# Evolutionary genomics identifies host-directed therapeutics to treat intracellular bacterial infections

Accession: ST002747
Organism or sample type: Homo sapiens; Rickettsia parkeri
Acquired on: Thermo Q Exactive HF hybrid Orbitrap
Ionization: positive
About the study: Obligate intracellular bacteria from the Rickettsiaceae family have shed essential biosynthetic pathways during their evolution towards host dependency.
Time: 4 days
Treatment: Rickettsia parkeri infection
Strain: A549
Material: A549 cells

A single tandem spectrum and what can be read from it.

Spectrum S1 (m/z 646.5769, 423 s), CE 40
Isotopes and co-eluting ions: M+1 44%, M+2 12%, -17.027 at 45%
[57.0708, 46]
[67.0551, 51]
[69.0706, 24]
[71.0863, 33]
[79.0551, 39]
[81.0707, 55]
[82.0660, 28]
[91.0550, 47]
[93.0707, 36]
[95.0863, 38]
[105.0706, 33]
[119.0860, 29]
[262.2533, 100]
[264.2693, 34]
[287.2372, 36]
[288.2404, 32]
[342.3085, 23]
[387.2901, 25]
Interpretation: Ion formula probably C41H76NO4+. This ion alone may not settle the call. Confidence 0.68.
Assigned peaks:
57.0708: C4H9+
67.0551: C5H7+
69.0706: C5H9+
71.0863: C5H11+
79.0551: C6H7+
81.0707: C6H9+
82.0660: C5H8N+
91.0550: C7H7+
93.0707: C7H9+
95.0863: C7H11+
105.0706: C8H9+
119.0860: C9H11+
